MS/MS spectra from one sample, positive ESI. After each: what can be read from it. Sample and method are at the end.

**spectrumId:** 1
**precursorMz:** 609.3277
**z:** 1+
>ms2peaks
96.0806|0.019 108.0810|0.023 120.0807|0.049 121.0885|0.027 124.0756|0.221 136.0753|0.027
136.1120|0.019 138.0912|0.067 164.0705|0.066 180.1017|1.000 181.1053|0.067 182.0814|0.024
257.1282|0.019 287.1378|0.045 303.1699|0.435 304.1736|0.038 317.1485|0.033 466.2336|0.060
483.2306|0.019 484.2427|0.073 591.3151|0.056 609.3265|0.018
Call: Likely formula C33H44N4O7 ([M+H]+, ion C33H45N4O7+). Class: Tetrapyrroles and derivatives. (p = 0.85). tR 5.3 min.
Annotated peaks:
- 120.0807: C8H10N+
- 124.0756: C7H10NO+
- 138.0912: C8H12NO+
- 164.0705: C9H10NO2+
- 180.1017: C10H14NO2+
- 287.1378: C16H19N2O3+
- 303.1699: C17H23N2O3+
- 466.2336: C26H32N3O5+
- 484.2427: C26H34N3O6+
- 591.3151: C33H43N4O6+ (loss of H2O)
- 609.3265: precursor
Ranked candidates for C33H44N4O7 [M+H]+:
- CCC1=C(C)C(Cc2[nH]c(Cc3[nH]c(CC4NC(=O)C(C)=C4CCO)c(C)c3CCC(=O)O)c(CCC(=O)O)c2C)NC1=O 30%
- CC=C1C(=O)NC(Cc2[nH]c(Cc3[nH]c(=CC4NC(=O)C(C)C4CC)c(=CO)c3CCC(=O)O)c(CCC(=O)O)c2C)C1C 4%
- CCC1C(=O)NC(Cc2[nH]c(Cc3[nH]c(C=C4NC(=O)C(C)C4CC)c(C)c3CCC(=O)O)c(CCC(=O)O)c2C)C1=CO 4%
- not listed 62%

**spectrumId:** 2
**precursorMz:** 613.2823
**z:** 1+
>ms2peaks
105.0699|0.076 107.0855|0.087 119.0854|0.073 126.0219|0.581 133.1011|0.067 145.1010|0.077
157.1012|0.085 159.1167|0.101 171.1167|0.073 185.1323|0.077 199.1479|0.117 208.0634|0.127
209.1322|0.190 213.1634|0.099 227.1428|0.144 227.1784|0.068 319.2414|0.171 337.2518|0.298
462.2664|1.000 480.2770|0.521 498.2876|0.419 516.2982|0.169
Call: Composition C26H49N2O10S2+; not identified further. tR 5.3 min.

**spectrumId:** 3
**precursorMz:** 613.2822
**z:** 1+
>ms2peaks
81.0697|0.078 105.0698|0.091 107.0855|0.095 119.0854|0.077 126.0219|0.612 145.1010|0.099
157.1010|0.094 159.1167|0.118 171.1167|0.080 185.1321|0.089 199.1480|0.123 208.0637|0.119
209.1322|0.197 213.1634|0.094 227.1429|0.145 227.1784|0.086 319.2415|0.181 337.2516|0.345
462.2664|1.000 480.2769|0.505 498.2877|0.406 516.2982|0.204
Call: Composition C26H49N2O10S2+; not identified further. Class: Steroids and steroid derivatives. (p = 0.97). tR 5.2 min.
Annotated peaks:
- 81.0697: C6H9+
- 105.0698: C8H9+
- 107.0855: C8H11+
- 119.0854: C9H11+
- 126.0219: C2H8NO3S+
- 145.1010: C11H13+
- 157.1010: C12H13+
- 159.1167: C12H15+
- 171.1167: C13H15+
- 185.1321: C14H17+
- 199.1480: C15H19+
- 208.0637: C7H14NO4S+
- 213.1634: C16H21+
- 227.1429: C16H19O+
- 227.1784: C17H23+
- 516.2982: C26H46NO7S+ (loss of H3NO3S)

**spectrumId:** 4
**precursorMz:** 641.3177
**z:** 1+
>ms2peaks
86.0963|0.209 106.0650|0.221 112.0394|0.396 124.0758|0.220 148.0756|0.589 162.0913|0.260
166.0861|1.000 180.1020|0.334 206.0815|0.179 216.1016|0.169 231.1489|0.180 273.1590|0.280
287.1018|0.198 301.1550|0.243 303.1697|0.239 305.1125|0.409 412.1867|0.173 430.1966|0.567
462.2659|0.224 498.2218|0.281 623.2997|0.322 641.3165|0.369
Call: Small ions: 124.0758 C7H10NO+, 112.0394 C5H6NO2+, 106.0650 C7H8N+, 86.0963 C5H12N+. Often a marker: 86.0963 (leucine or isoleucine immonium); isomers are possible. tR 5.3 min.

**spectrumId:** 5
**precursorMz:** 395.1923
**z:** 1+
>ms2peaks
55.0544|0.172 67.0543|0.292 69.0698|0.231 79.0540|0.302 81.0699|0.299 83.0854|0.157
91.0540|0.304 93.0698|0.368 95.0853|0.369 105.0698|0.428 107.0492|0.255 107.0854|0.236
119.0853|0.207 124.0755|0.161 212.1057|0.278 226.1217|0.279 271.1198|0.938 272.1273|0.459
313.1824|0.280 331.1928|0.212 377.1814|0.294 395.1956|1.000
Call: Losses from the precursor: H2O to 377.1814. Small ions: 124.0755 C7H10NO+, 119.0853 C9H11+, 107.0854 C8H11+, 107.0492 C7H7O+, 105.0698 C8H9+, 95.0853 C7H11+, 93.0698 C7H9+, 91.0540 C7H7+, 83.0854 C6H11+, 81.0699 C6H9+, 79.0540 C6H7+, 69.0698 C5H9+, 67.0543 C5H7+, 55.0544 C4H7+. Often a marker: 91.0540 (benzyl or tropylium); isomers are possible. Tentative formulas, best first: C18H27N4O6+, score 0.50. tR 5.3 min.

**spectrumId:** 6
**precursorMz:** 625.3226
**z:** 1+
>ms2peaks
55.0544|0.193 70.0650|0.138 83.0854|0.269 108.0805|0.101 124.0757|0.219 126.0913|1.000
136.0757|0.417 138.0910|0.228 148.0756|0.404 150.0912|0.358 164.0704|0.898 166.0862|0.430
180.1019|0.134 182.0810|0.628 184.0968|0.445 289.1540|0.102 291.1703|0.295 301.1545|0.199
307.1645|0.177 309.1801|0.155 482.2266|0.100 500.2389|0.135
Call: Ion formula probably C33H45N4O8+. (p = 0.74). tR 5.2 min.
Annotated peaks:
- 55.0544: C4H7+
- 70.0650: C4H8N+
- 83.0854: C6H11+
- 108.0805: C7H10N+
- 124.0757: C7H10NO+
- 126.0913: C7H12NO+
- 136.0757: C8H10NO+
- 138.0910: C8H12NO+
- 148.0756: C9H10NO+
- 150.0912: C9H12NO+
- 164.0704: C9H10NO2+
- 166.0862: C9H12NO2+
- 180.1019: C10H14NO2+
- 182.0810: C9H12NO3+
- 184.0968: C9H14NO3+
- 289.1540: C16H21N2O3+
- 291.1703: C16H23N2O3+
- 301.1545: C17H21N2O3+
- 307.1645: C16H23N2O4+
- 309.1801: C16H25N2O4+
- 482.2266: C26H32N3O6+
- 500.2389: C26H34N3O7+

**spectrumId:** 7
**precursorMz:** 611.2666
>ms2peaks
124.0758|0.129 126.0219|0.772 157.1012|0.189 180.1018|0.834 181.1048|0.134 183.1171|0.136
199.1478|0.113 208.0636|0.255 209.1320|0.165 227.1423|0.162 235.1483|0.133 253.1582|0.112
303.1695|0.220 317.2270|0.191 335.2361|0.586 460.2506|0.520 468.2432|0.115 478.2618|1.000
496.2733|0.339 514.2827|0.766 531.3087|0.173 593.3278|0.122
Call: Likely formula C26H43NO10S2 ([M+NH4]+, ion C26H47N2O10S2+). (p = 0.83). tR 5.2 min.
Annotated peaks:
- 124.0758: C7H10NO+
- 126.0219: C2H8NO3S+
- 157.1012: C12H13+
- 180.1018: C10H14NO2+
- 183.1171: C14H15+
- 199.1478: C15H19+
- 208.0636: C7H14NO4S+
- 227.1423: C16H19O+
- 303.1695: C17H23N2O3+
- 317.2270: C24H29+
- 468.2432: C21H42NO6S2+
- 514.2827: C26H44NO7S+ (loss of H3NO3S)
- 531.3087: C26H47N2O7S+ (loss of SO3)
Ranked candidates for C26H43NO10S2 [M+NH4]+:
- CC(CCC(=O)NCCS(=O)(=O)O)C1CCC2C3C(=O)CC4CC(OS(=O)(=O)O)CCC4(C)C3CC(O)C12C (in silico) 6%
- CC(CCC(=O)NCCS(=O)(=O)O)C1CCC2C3C(OS(=O)(=O)O)CC4CC(=O)CCC4(C)C3CC(O)C12C (in silico) 4%
- not listed 90%

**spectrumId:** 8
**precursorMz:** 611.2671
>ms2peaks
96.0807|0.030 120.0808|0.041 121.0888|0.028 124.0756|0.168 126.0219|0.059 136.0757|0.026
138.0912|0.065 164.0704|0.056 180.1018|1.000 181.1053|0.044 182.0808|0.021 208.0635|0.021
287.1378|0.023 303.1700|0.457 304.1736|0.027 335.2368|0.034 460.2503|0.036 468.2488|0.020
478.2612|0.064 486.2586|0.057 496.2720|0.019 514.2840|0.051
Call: Likely formula C26H43NO10S2 ([M+NH4]+, ion C26H47N2O10S2+). A better scan would help confirm this. (p = 0.78). tR 5.3 min.
Annotated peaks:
- 120.0808: C8H10N+
- 124.0756: C7H10NO+
- 126.0219: C2H8NO3S+
- 138.0912: C8H12NO+
- 164.0704: C9H10NO2+
- 180.1018: C10H14NO2+
- 303.1700: C17H23N2O3+
- 514.2840: C26H44NO7S+ (loss of H3NO3S)

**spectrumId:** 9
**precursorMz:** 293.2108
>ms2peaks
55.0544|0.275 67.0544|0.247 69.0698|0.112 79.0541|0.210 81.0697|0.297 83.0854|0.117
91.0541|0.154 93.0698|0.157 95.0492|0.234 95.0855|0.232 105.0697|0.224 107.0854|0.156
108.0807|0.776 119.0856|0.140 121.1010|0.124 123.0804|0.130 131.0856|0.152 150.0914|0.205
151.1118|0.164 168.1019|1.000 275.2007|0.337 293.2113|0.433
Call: Composition C18H29O3+; not identified further. (p = 0.97). tR 5.3 min.
Annotated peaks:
- 55.0544: C4H7+
- 67.0544: C5H7+
- 69.0698: C5H9+
- 79.0541: C6H7+
- 81.0697: C6H9+
- 83.0854: C6H11+
- 91.0541: C7H7+
- 93.0698: C7H9+
- 95.0492: C6H7O+
- 95.0855: C7H11+
- 105.0697: C8H9+
- 107.0854: C8H11+
- 119.0856: C9H11+
- 121.1010: C9H13+
- 123.0804: C8H11O+
- 131.0856: C10H11+
- 151.1118: C10H15O+
- 275.2007: C18H27O2+ (loss of H2O)
- 293.2113: precursor

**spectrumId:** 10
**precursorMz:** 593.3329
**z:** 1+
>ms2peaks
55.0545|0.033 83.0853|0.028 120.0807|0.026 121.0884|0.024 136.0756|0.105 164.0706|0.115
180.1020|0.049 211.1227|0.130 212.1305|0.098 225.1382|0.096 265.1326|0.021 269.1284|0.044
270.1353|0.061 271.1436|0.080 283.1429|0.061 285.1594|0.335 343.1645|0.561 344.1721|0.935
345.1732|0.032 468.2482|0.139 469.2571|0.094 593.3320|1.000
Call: Likely formula C33H44N4O6 ([M+H]+, ion C33H45N4O6+). Class: Tetrapyrroles and derivatives. (p = 0.74). tR 5.2 min.
Annotated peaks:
- 136.0756: C8H10NO+
- 164.0706: C9H10NO2+
- 180.1020: C10H14NO2+
- 211.1227: C14H15N2+
- 212.1305: C14H16N2+•
- 225.1382: C15H17N2+
- 269.1284: C16H17N2O2+
- 271.1436: C16H19N2O2+
- 283.1429: C17H19N2O2+
- 285.1594: C17H21N2O2+
- 343.1645: C19H23N2O4+
- 344.1721: C19H24N2O4+•
- 468.2482: C26H34N3O5+
- 469.2571: C28H37O6+
- 593.3320: precursor
Ranked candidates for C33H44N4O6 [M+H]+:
- CCC1=C(C)C(CC2=NC(=Cc3[nH]c(CC4NC(=O)C(C)C4CC)c(C)c3CCC(=O)O)C(CCC(=O)O)=C2C)NC1=O (in silico) 17%
- not listed 83%

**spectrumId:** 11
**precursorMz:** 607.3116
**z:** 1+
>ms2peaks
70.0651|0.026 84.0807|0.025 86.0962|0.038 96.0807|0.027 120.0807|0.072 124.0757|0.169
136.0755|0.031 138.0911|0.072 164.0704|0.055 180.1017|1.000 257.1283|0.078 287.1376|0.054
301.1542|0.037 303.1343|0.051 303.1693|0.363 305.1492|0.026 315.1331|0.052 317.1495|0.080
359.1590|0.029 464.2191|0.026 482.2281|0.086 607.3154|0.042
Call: Ion formula probably C33H43N4O7+. (p = 0.72). tR 5.2 min.
Annotated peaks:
- 120.0807: C8H10N+
- 124.0757: C7H10NO+
- 138.0911: C8H12NO+
- 164.0704: C9H10NO2+
- 180.1017: C10H14NO2+
- 257.1283: C15H17N2O2+
- 287.1376: C16H19N2O3+
- 303.1343: C16H19N2O4+
- 303.1693: C17H23N2O3+
- 315.1331: C17H19N2O4+
- 317.1495: C17H21N2O4+
- 482.2281: C26H32N3O6+
- 607.3154: precursor

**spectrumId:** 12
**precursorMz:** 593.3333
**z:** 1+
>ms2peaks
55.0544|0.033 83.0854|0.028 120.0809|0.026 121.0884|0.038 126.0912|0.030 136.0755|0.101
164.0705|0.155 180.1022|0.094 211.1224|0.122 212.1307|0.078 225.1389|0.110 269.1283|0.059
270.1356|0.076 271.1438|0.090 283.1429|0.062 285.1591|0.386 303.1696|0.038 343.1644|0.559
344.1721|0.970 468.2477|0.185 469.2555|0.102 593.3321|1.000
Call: Likely formula C33H44N4O6 ([M+H]+, ion C33H45N4O6+). Class: Tetrapyrroles and derivatives. (p = 0.74). tR 5.3 min.
Annotated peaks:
- 136.0755: C8H10NO+
- 164.0705: C9H10NO2+
- 180.1022: C10H14NO2+
- 211.1224: C14H15N2+
- 225.1389: C15H17N2+
- 269.1283: C16H17N2O2+
- 271.1438: C16H19N2O2+
- 283.1429: C17H19N2O2+
- 285.1591: C17H21N2O2+
- 343.1644: C19H23N2O4+
- 344.1721: C19H24N2O4+•
- 468.2477: C26H34N3O5+
- 469.2555: C26H35N3O5+•
- 593.3321: precursor
Ranked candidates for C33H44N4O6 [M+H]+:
- CCC1=C(C)C(CC2=NC(=Cc3[nH]c(CC4NC(=O)C(C)C4CC)c(C)c3CCC(=O)O)C(CCC(=O)O)=C2C)NC1=O (in silico) 17%
- not listed 83%

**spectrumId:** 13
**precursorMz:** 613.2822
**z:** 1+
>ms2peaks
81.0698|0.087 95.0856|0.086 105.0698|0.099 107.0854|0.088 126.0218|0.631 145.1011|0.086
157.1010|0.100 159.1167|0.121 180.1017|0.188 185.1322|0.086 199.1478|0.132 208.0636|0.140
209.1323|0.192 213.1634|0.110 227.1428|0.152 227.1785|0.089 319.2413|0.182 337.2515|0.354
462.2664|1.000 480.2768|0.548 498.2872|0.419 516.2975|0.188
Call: Composition C26H49N2O10S2+; not identified further. Class: Steroids and steroid derivatives. (p = 0.97). tR 5.3 min.
Annotated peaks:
- 81.0698: C6H9+
- 95.0856: C7H11+
- 105.0698: C8H9+
- 107.0854: C8H11+
- 126.0218: C2H8NO3S+
- 145.1011: C11H13+
- 157.1010: C12H13+
- 159.1167: C12H15+
- 180.1017: C10H14NO2+
- 185.1322: C14H17+
- 199.1478: C15H19+
- 208.0636: C7H14NO4S+
- 213.1634: C16H21+
- 227.1428: C16H19O+
- 227.1785: C17H23+
- 516.2975: C26H46NO7S+ (loss of H3NO3S)

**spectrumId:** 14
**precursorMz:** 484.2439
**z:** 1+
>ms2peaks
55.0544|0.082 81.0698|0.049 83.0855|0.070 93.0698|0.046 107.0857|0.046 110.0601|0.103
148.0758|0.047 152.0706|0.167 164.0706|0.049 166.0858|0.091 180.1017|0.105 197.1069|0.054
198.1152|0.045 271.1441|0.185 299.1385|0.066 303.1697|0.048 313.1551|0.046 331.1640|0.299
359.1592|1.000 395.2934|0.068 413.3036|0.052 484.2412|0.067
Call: Likely formula C26H33N3O6 ([M+H]+, ion C26H34N3O6+). Class: Tetrapyrroles and derivatives. (p = 0.86). tR 5.2 min.
Annotated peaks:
- 55.0544: C4H7+
- 81.0698: C6H9+
- 83.0855: C6H11+
- 93.0698: C7H9+
- 107.0857: C8H11+
- 110.0601: C6H8NO+
- 148.0758: C9H10NO+
- 152.0706: C8H10NO2+
- 164.0706: C9H10NO2+
- 166.0858: C9H12NO2+
- 180.1017: C10H14NO2+
- 197.1069: C13H13N2+
- 271.1441: C16H19N2O2+
- 299.1385: C17H19N2O3+
- 303.1697: C17H23N2O3+
- 313.1551: C18H21N2O3+
- 331.1640: C18H23N2O4+
- 359.1592: C19H23N2O5+
- 484.2412: precursor

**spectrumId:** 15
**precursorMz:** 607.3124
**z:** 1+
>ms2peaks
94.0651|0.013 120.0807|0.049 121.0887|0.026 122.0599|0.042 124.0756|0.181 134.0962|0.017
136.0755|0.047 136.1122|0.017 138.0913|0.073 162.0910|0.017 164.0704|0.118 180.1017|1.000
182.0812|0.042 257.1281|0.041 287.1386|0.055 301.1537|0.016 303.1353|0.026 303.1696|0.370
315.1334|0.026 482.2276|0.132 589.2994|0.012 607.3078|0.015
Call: Likely formula C33H42N4O7 ([M+H]+, ion C33H43N4O7+). Class: Tetrapyrroles and derivatives. (p = 0.81). tR 5.3 min.
Annotated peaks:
- 120.0807: C8H10N+
- 122.0599: C7H8NO+
- 124.0756: C7H10NO+
- 136.0755: C8H10NO+
- 138.0913: C8H12NO+
- 164.0704: C9H10NO2+
- 180.1017: C10H14NO2+
- 182.0812: C9H12NO3+
- 257.1281: C15H17N2O2+
- 287.1386: C16H19N2O3+
- 303.1696: C17H23N2O3+
- 482.2276: C26H32N3O6+
- 607.3078: precursor

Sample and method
Species: Mus musculus
Instrument: Q Exactive
Study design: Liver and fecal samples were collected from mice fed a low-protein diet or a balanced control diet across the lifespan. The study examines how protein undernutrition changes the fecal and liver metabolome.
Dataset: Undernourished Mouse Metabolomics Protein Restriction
